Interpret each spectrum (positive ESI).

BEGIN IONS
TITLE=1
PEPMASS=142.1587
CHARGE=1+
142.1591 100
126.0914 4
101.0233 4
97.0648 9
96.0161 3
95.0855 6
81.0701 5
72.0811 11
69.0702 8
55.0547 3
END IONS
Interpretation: Ion formula C9H20N+; adduct and structure open. tR 78 s.

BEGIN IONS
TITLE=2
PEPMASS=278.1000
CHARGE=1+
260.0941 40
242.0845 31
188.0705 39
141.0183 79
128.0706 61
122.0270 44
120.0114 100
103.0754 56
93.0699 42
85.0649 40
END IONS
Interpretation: Best ion formula, uncertain: C12H17NNaO5+. Another ion of the same compound would help confirm this. tR 79 s.
Assigned peaks: 85.0649 = C5H9O+; 93.0699 = C7H9+; 103.0754 = C5H11O2+; 128.0706 = C6H10NO2+; 141.0183 = C6H5O4+; 188.0705 = C11H10NO2+

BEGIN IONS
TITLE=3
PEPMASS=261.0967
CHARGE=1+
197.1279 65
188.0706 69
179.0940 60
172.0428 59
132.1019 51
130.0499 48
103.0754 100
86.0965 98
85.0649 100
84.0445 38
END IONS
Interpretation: Neutral losses: C6H8O6 to 85.0649. Fragments with one fitting formula: 130.0499 C5H8NO3+, 103.0754 C5H11O2+, 86.0965 C5H12N+, 85.0649 C5H9O+, 84.0445 C4H6NO+. Possible markers: 86.0965 (leucine or isoleucine immonium), 84.0445 (glutamate or glutamine fragment). Formula: undetermined. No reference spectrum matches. tR 80 s.

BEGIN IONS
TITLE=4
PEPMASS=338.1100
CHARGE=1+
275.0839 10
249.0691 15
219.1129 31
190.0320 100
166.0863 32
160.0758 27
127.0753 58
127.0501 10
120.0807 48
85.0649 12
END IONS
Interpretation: Fragments with one fitting formula: 127.0501 C5H7N2O2+, 120.0807 C8H10N+, 85.0649 C5H9O+. Possible markers: 120.0807 (phenylalanine immonium). Formula: undetermined. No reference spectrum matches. tR 81 s.

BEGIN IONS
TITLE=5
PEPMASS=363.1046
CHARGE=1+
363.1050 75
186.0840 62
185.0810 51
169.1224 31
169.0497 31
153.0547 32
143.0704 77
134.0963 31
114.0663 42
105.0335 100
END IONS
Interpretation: Fragments with one fitting formula: 169.1224 C10H17O2+, 153.0547 C8H9O3+, 143.0704 C7H11O3+, 134.0963 C9H12N+, 114.0663 C4H8N3O+. Tentative formulas, best first: C14H15N6O6+ (95% of fragment height). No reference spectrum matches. tR 81 s.

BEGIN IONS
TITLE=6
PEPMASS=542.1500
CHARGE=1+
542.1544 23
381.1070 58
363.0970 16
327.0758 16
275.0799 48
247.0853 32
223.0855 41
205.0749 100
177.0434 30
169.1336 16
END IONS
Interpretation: Formula: undetermined. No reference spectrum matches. tR 84 s.

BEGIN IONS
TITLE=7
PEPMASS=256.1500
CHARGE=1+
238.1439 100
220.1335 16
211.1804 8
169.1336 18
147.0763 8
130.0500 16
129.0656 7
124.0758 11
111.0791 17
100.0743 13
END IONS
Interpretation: Formula: undetermined. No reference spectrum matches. tR 86 s.

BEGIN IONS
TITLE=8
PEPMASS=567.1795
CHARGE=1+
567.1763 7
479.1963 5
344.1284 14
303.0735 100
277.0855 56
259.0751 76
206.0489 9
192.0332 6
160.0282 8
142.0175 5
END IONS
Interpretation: Tentative formulas, best first: C18H36N2O16P+ (91% of fragment height). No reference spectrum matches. tR 99 s.

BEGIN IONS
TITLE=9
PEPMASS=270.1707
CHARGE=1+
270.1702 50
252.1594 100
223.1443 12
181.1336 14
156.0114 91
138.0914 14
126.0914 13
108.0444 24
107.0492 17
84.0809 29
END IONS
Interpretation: Best ion formula, uncertain: C14H24NO4+. tR 106 s.
Assigned peaks: 84.0809 = C5H10N+; 107.0492 = C7H7O+; 108.0444 = C6H6NO+; 126.0914 = C7H12NO+; 138.0914 = C8H12NO+; 252.1594 = C14H22NO3+; 270.1702 = C14H24NO4+ precursor

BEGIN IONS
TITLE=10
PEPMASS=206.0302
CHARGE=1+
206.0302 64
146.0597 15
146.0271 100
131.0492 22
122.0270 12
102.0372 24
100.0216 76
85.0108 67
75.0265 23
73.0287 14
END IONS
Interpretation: C7H12NO2S2+; most likely C7H11NO2S2 as [M+H]+. No structure assigned. tR 108 s.
Assigned peaks: 73.0287 = C3H5O2+; 75.0265 = C3H7S+; 85.0108 = C4H5S+; 100.0216 = C4H6NS+; 102.0372 = C4H8NS+; 122.0270 = C3H8NO2S+; 146.0271 = C5H8NO2S+; 206.0302 = C7H12NO2S2+ precursor

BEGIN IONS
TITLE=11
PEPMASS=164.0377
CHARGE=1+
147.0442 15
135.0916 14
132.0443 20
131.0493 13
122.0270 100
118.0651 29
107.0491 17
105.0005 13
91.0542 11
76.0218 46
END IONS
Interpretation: Tentatively N-acetyl-l-cysteine, CC(=O)NC(CS)C(=O)O or a related isomer (C5H9NO3S, [M+H]+). Class: Carboxylic acids and derivatives. tR 109 s.
Ranked candidates for C5H9NO3S [M+H]+: 0.20 N-acetyl-l-cysteine, CC(=O)NC(CS)C(=O)O; 0.80 none of these
Assigned peaks: 76.0218 = C2H6NS+; 105.0005 = C3H5O2S+; 122.0270 = C3H8NO2S+

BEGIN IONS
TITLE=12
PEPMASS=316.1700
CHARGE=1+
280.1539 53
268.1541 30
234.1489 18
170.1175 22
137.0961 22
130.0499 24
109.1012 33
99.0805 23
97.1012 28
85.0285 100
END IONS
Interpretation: Fragments with one fitting formula: 137.0961 C9H13O+, 130.0499 C5H8NO3+, 109.1012 C8H13+, 99.0805 C6H11O+, 97.1012 C7H13+, 85.0285 C4H5O2+. Formula: undetermined. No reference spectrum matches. tR 121 s.

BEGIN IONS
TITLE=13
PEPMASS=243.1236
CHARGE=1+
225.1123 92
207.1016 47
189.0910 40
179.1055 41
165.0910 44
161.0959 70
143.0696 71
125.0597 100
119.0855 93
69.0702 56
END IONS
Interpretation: Neutral losses: H2O to 225.1123, 2 H2O to 207.1016. Fragments with one fitting formula: 125.0597 C7H9O2+, 119.0855 C9H11+, 69.0702 C5H9+. Formula: undetermined. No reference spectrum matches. tR 125 s.

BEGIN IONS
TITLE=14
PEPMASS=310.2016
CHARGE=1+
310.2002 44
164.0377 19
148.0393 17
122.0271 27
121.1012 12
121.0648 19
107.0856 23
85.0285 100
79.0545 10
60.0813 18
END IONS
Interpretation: C17H28NO4+; most likely C17H27NO4 as [M+H]+. No structure assigned. Class: Fatty Acyls. tR 136 s.
Assigned peaks: 60.0813 = C3H10N+; 79.0545 = C6H7+; 85.0285 = C4H5O2+; 107.0856 = C8H11+; 121.0648 = C8H9O+; 121.1012 = C9H13+; 148.0393 = C8H6NO2+; 310.2002 = C17H28NO4+ precursor

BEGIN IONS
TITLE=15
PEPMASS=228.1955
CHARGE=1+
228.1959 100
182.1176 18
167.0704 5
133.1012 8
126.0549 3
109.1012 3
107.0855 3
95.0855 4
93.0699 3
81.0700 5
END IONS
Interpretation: Ion formula C13H26NO2+; adduct and structure open. tR 137 s.
Assigned peaks: 81.0700 = C6H9+; 93.0699 = C7H9+; 95.0855 = C7H11+; 107.0855 = C8H11+; 109.1012 = C8H13+; 133.1012 = C10H13+; 228.1959 = C13H26NO2+ precursor

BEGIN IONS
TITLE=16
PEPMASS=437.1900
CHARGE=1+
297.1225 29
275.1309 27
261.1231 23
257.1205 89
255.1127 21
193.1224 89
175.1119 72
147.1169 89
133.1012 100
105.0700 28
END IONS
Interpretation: Fragments with one fitting formula: 147.1169 C11H15+, 133.1012 C10H13+, 105.0700 C8H9+. Tentative formulas, best first: C25H29N2O3S+ (93% of fragment height); C21H29N2O8+ (92% of fragment height). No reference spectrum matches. tR 137 s.

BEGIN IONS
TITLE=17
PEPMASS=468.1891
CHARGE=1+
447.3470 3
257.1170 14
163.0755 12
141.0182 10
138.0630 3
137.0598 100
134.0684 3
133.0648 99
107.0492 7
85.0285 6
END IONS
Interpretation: Fragments with one fitting formula: 107.0492 C7H7O+, 85.0285 C4H5O2+. Formula: undetermined. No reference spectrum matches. tR 138 s.

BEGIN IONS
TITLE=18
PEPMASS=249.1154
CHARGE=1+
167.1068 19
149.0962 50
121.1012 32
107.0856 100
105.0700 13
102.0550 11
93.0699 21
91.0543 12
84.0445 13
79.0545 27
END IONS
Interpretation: Tentative formulas, best first: C14H18ClN2+ (61% of fragment height). If right, neutral C14H17ClN2, [M+H]+. If C14H18ClN2+: peaks explained: 121.1012 C9H13+, 107.0856 C8H11+, 105.0700 C8H9+, 93.0699 C7H9+, 91.0543 C7H7+, 79.0545 C6H7+. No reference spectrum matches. tR 139 s.

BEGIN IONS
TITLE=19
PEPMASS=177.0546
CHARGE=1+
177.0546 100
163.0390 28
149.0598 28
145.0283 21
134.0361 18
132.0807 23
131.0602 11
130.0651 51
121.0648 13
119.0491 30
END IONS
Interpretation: Best ion formula, uncertain: C10H9O3+. tR 139 s.
Assigned peaks: 119.0491 = C8H7O+; 121.0648 = C8H9O+; 134.0361 = C8H6O2+•; 145.0283 = C9H5O2+; 149.0598 = C9H9O2+; 163.0390 = C9H7O3+; 177.0546 = C10H9O3+ precursor

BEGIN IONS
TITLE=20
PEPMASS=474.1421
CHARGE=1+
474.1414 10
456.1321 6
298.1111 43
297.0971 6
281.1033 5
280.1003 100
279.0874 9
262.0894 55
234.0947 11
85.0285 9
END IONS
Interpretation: Neutral losses: C6H8O6 to 298.1111. Tentative formulas, best first: C20H28NO10S+ (97% of fragment height). If right, neutral C20H27NO10S, [M+H]+. If C20H28NO10S+: fragments: 456.1321 C20H26NO9S+, 298.1111 C14H20NO4S+, 297.0971 C14H17O7+, 280.1003 C14H18NO3S+, 279.0874 C14H15O6+, 262.0894 C14H16NO2S+, 234.0947 C13H16NOS+, 85.0285 C4H5O2+. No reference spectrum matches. tR 140 s.

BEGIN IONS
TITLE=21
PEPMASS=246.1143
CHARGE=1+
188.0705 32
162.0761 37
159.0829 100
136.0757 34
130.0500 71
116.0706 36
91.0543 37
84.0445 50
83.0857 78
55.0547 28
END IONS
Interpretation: Best ion formula, uncertain: C11H20NO3S+. Another ion of the same compound would help confirm this. tR 147 s.
Assigned peaks: 55.0547 = C4H7+; 83.0857 = C6H11+; 84.0445 = C4H6NO+; 91.0543 = C7H7+; 116.0706 = C5H10NO2+; 130.0500 = C5H8NO3+; 136.0757 = C8H10NO+; 159.0829 = C8H15OS+

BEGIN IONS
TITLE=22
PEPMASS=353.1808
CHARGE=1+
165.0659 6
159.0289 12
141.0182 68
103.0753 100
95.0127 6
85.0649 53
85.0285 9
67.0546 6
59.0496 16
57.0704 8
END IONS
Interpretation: Fragments with one fitting formula: 103.0753 C5H11O2+, 95.0127 C5H3O2+, 85.0649 C5H9O+, 85.0285 C4H5O2+, 67.0546 C5H7+, 59.0496 C3H7O+, 57.0704 C4H9+. Formula: undetermined. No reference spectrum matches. tR 157 s.

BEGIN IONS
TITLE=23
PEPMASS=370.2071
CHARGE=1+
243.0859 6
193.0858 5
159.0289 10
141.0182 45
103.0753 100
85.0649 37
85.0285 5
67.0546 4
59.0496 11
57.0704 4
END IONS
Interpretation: Fragments with one fitting formula: 103.0753 C5H11O2+, 85.0649 C5H9O+, 85.0285 C4H5O2+, 59.0496 C3H7O+. Formula: undetermined. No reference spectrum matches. tR 157 s.

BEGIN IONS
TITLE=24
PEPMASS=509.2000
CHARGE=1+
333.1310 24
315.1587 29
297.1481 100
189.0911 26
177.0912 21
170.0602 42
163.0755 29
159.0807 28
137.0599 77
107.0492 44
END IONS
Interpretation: Best ion formula, uncertain: C25H33O11+. tR 159 s.
Assigned peaks: 107.0492 = C7H7O+; 137.0599 = C8H9O2+; 159.0807 = C11H11O+; 163.0755 = C10H11O2+; 177.0912 = C11H13O2+; 189.0911 = C12H13O2+; 297.1481 = C19H21O3+; 315.1587 = C19H23O4+

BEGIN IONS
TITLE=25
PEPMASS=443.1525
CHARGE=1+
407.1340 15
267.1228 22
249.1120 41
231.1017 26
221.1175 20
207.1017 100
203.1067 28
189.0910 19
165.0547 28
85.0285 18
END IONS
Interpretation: Best ion formula, uncertain: C20H27O11+. A better scan would help confirm this. tR 162 s.
Assigned peaks: 85.0285 = C4H5O2+; 165.0547 = C9H9O3+; 189.0910 = C12H13O2+; 203.1067 = C13H15O2+; 207.1017 = C12H15O3+; 221.1175 = C13H17O3+; 231.1017 = C14H15O3+; 249.1120 = C14H17O4+; 267.1228 = C14H19O5+; 407.1340 = C20H23O9+

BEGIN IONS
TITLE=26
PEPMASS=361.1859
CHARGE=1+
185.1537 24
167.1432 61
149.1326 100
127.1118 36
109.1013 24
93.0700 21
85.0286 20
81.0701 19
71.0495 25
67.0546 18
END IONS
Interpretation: C17H29O8+; most likely C17H28O8 as [M+H]+. No structure assigned. tR 163 s.
Assigned peaks: 67.0546 = C5H7+; 71.0495 = C4H7O+; 81.0701 = C6H9+; 85.0286 = C4H5O2+; 93.0700 = C7H9+; 109.1013 = C8H13+; 127.1118 = C8H15O+; 149.1326 = C11H17+; 167.1432 = C11H19O+; 185.1537 = C11H21O2+

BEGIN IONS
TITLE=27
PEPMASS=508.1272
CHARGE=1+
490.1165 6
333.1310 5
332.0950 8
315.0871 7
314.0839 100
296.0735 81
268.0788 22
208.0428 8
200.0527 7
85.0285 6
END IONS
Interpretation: Tentative formulas, best first: C23H26NO10S+ (100% of fragment height). If C23H26NO10S+: assigned ions: 490.1165 C23H24NO9S+, 333.1310 C22H21OS+, 332.0950 C17H18NO4S+, 314.0839 C17H16NO3S+, 296.0735 C17H14NO2S+, 268.0788 C16H14NOS+, 208.0428 C10H10NO2S+, 200.0527 C12H10NS+, 85.0285 C4H5O2+. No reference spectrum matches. tR 165 s.

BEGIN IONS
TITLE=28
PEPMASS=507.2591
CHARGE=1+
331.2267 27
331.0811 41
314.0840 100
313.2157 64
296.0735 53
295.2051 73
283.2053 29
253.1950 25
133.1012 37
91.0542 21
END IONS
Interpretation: Ion formula C27H39O9+; adduct and structure open. Class: Steroids and steroid derivatives. tR 182 s.
Ranked candidates: 0.18 Cortolone-3-glucuronide, CC12CC(OC3OC(C(=O)O)C(O)C(O)C3O)CCC1CCC1C2C(=O)CC2(C)C1CCC2(O)C(O)CO as [M+H-2H2O]+; 0.11 CC12CCC(OC3OC(C(=O)O)C(O)C(O)C3O)CC1CCC1C2C(O)CC2(C)C1CCC2(O)C(=O)CO as [M+H-2H2O]+; 0.06 CC12CC(=O)C3C(CCC4CC(OC5OC(C(=O)O)C(O)C(O)C5O)CCC43C)C1CCC2C(=O)CO as [M+H-H2O]+; 0.04 CC12CC(=O)C3C(CCC4CC(O)CCC43C)C1CCC2C(=O)COC1OC(C(=O)O)C(O)C(O)C1O as [M+H-H2O]+; 0.61 none of these
Assigned peaks: 91.0542 = C7H7+; 133.1012 = C10H13+; 253.1950 = C19H25+; 283.2053 = C20H27O+; 295.2051 = C21H27O+; 313.2157 = C21H29O2+; 331.2267 = C21H31O3+

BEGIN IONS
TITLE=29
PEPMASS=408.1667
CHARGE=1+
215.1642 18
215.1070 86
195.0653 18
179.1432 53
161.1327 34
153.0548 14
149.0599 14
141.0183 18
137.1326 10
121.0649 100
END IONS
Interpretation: Fragments with one fitting formula: 161.1327 C12H17+, 153.0548 C8H9O3+, 137.1326 C10H17+, 121.0649 C8H9O+. Tentative formulas, best first: C20H26NO8+ (97% of fragment height). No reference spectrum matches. tR 189 s.

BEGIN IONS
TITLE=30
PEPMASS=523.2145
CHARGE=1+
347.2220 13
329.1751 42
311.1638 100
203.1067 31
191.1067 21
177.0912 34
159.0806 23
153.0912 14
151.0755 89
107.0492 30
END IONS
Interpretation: Fragments with one fitting formula: 107.0492 C7H7O+. Tentative formulas, best first: C21H35N2O13+ (96% of fragment height); C26H35O11+ (97% of fragment height). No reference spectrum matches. tR 190 s.

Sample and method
Organism or sample type: Homo sapiens
Acquired on: Q Exactive
Clinical group: healthy
Material: urine
Method: C18 positive ESI, Q Exactive
Extract: methanol
Project: Amerindians UrbanizationGradient
Keywords: feces, urine, skin, urban
MassIVE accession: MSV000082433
